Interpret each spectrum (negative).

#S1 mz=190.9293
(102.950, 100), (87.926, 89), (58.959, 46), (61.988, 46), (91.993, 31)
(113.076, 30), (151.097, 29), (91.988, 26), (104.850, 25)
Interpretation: Likely inorganic or metal-containing ion. Estimated probability 0.80. It comes off at 20.3 min. Energy setting: 53.

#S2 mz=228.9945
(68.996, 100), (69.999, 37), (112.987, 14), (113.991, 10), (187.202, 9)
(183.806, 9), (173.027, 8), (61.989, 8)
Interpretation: Tentative composition C4H3F6O4-. A better scan would help confirm this. Estimated probability 0.83. It comes off at 20.3 min. Energy setting: 53.
Peak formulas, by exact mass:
- 68.996 CF3-
- 112.987 C2F3O2-

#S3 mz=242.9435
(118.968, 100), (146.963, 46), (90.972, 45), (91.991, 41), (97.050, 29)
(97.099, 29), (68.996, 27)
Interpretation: Likely inorganic or metal-containing ion. Estimated probability 0.80. It comes off at 20.3 min. Energy setting: 53.

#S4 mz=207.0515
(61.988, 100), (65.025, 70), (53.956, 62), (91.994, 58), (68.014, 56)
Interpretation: Tentative composition C7H11O7-. A better scan would help confirm this. Much of the strong signal is not assigned to this ion. It comes off at 20.3 min. Energy setting: 53.

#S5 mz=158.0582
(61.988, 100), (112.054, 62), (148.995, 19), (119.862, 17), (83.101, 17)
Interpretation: Tentative composition C3H13NO4P-. A better scan would help confirm this. It comes off at 20.4 min. Energy setting: 53.

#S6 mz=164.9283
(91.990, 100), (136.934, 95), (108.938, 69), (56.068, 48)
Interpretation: Likely inorganic or metal-containing ion. A better scan would help confirm this. Estimated probability 0.78. The spectrum may be mixed. It comes off at 20.4 min. Energy setting: 53.

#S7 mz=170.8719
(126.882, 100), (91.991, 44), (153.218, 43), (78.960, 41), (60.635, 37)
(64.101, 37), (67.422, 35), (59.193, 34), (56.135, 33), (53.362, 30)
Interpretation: Likely inorganic or metal-containing ion. Estimated probability 0.80. It comes off at 20.4 min. Energy setting: 53.

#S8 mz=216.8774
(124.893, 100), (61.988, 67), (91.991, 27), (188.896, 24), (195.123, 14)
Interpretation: Likely inorganic or metal-containing ion. Estimated probability 0.80. It comes off at 20.5 min. Energy setting: 53.

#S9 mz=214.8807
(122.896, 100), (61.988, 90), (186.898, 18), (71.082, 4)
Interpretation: Likely inorganic or metal-containing ion. Estimated probability 0.80. It comes off at 20.5 min. Energy setting: 53.

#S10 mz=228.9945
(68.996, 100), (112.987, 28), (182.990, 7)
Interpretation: Tentative composition C4H3F6O4-. Estimated probability 0.84. It comes off at 20.7 min. Energy setting: 53.
Peak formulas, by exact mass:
- 68.996 CF3-
- 182.990 C3HF6O2-

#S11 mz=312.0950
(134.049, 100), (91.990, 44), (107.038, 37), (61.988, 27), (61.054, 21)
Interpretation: Tentative composition C11H14N5O6-. Estimated probability 0.52. It comes off at 20.7 min. Energy setting: 53.
Peak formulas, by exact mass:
- 107.038 C6H5NO-•
- 134.049 C7H6N2O-•

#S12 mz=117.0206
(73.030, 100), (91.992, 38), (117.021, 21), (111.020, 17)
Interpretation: Tentative composition C5HN4-. Another ion of the same compound would help confirm this. It comes off at 20.7 min. Energy setting: 53.

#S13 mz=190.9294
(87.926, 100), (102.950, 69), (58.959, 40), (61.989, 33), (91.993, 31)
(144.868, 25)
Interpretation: Likely inorganic or metal-containing ion. Estimated probability 0.80. It comes off at 20.7 min. Energy setting: 53.

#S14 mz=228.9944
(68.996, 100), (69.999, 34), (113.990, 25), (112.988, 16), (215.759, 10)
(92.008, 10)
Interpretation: Tentative composition C4H3F6O4-. A better scan would help confirm this. Estimated probability 0.82. It comes off at 20.7 min. Energy setting: 53.
Peak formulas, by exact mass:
- 68.996 CF3-

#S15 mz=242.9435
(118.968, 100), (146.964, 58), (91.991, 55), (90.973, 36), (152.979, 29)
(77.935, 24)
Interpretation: Likely inorganic or metal-containing ion. Estimated probability 0.80. It comes off at 20.8 min. Energy setting: 53.

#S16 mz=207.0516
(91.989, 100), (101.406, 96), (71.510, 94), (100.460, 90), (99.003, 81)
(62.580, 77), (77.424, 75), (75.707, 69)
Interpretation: Tentative composition C7H11O7-. A better scan would help confirm this. Much of the strong signal is not assigned to this ion. It comes off at 20.8 min. Energy setting: 53.

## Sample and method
Sample origin: Mus musculus
Mass spectrometer: Thermo Q Exactive Orbitrap
Study design: Tests whether hypothalamic signalling changes the gut environment. Male mice received intracerebroventricular leptin or saline, and duodenal content was profiled by metabolomics four hours later.
Preparation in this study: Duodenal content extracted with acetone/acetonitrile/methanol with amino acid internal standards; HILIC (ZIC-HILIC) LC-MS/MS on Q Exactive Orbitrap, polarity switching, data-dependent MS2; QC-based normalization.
Time: 4 h after injection
Treatment: vehicle (saline)
Material: duodenum intestinal content
Run details: sample source: Intestinal content
Data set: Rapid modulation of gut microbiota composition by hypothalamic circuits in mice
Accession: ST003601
